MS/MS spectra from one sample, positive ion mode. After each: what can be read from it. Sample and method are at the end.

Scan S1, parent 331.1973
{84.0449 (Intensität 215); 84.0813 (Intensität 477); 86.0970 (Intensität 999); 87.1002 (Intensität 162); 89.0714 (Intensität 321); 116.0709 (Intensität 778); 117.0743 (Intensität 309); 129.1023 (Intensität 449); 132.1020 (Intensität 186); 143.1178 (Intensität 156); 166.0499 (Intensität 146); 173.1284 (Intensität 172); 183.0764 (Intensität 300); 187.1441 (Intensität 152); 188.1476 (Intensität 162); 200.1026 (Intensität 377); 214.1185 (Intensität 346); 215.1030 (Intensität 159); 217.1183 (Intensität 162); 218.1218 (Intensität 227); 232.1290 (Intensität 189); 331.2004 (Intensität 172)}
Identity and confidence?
Ion formula probably C14H27N4O5+. Eluted at 145 s.
Peak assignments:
331.2004: C14H27N4O5+ (precursor)
232.1290: C9H18N3O4+ (loss of C5H9NO)
217.1183: C9H17N2O4+ (loss of C5H10N2O)
215.1030: C9H15N2O4+ (loss of C5H12N2O)
214.1185: C9H16N3O3+ (loss of C5H11NO2)
200.1026: C8H14N3O3+ (loss of C6H13NO2)
187.1441: C9H19N2O2+ (loss of C5H8N2O3)
183.0764: C8H11N2O3+ (loss of C6H16N2O2)
173.1284: C8H17N2O2+ (loss of C6H10N2O3)
166.0499: C8H8NO3+ (loss of C6H19N3O2)
143.1178: C7H15N2O+ (loss of C7H12N2O4)
132.1020: C6H14NO2+ (loss of C8H13N3O3)
129.1023: C6H13N2O+
116.0709: C5H10NO2+
89.0714: C3H9N2O+
86.0970: C5H12N+
84.0813: C5H10N+
84.0449: C4H6NO+
Possible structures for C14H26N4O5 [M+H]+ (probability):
17% Ala-Gln-Ile, CCC(C)C(NC(=O)C(CCC(N)=O)NC(=O)C(C)N)C(=O)O
9% Gln-Ala-Ile, CCC(C)C(NC(=O)C(C)NC(=O)C(N)CCC(N)=O)C(=O)O
7% Ala-Gln-Leu, CC(C)CC(NC(=O)C(CCC(N)=O)NC(=O)C(C)N)C(=O)O
7% Ile-Gln-Ala, CCC(C)C(N)C(=O)NC(CCC(N)=O)C(=O)NC(C)C(=O)O
60% none of these

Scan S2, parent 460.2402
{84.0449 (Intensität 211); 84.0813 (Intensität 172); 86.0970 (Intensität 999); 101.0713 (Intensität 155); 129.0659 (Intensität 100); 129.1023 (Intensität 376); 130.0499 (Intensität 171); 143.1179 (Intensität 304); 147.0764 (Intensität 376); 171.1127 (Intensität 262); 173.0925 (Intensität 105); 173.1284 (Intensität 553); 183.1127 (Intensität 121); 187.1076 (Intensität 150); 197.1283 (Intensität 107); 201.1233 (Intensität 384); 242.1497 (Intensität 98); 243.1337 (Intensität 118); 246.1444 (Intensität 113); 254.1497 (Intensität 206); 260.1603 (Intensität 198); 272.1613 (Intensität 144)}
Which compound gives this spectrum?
Likely formula C19H33N5O8 ([M+H]+, ion C19H34N5O8+). Eluted at 154 s.
Peak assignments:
272.1613: C12H22N3O4+ (loss of C7H12N2O4)
260.1603: C11H22N3O4+
254.1497: C12H20N3O3+
246.1444: C10H20N3O4+
243.1337: C11H19N2O4+
242.1497: C11H20N3O3+
201.1233: C9H17N2O3+
197.1283: C10H17N2O2+
187.1076: C8H15N2O3+
183.1127: C9H15N2O2+
173.1284: C8H17N2O2+
173.0925: C7H13N2O3+
171.1127: C8H15N2O2+
147.0764: C5H11N2O3+
143.1179: C7H15N2O+
130.0499: C5H8NO3+
129.1023: C6H13N2O+
129.0659: C5H9N2O2+
101.0713: C4H9N2O+
86.0970: C5H12N+
84.0813: C5H10N+
84.0449: C4H6NO+

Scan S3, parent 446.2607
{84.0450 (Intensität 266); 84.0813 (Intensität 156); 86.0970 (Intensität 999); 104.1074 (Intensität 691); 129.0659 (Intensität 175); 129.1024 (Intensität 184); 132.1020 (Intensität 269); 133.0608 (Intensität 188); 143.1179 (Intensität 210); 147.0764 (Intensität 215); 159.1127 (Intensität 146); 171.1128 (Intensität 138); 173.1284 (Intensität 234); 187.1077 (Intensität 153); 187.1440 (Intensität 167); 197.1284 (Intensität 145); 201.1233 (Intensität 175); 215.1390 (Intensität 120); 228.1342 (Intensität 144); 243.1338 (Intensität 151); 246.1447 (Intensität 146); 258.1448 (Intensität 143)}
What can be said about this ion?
Ion formula probably C19H36N5O7+. This ion alone may not settle the call. Eluted at 147 s.
Peak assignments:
258.1448: C11H20N3O4+ (loss of C8H16N2O3)
246.1447: C10H20N3O4+
243.1338: C11H19N2O4+
228.1342: C10H18N3O3+
215.1390: C10H19N2O3+
201.1233: C9H17N2O3+
197.1284: C10H17N2O2+
187.1440: C9H19N2O2+
187.1077: C8H15N2O3+
173.1284: C8H17N2O2+
171.1128: C8H15N2O2+
159.1127: C7H15N2O2+
147.0764: C5H11N2O3+
143.1179: C7H15N2O+
133.0608: C4H9N2O3+
132.1020: C6H14NO2+
129.1024: C6H13N2O+
129.0659: C5H9N2O2+
104.1074: C5H14NO+
86.0970: C5H12N+
84.0813: C5H10N+
84.0450: C4H6NO+

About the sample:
Source given for the study: environmental samples
Instrument: Q Exactive
Setting: sea foam
Method: positive mode
Extract: PPL solid-phase extraction
Material: seawater dissolved organic matter
Dataset: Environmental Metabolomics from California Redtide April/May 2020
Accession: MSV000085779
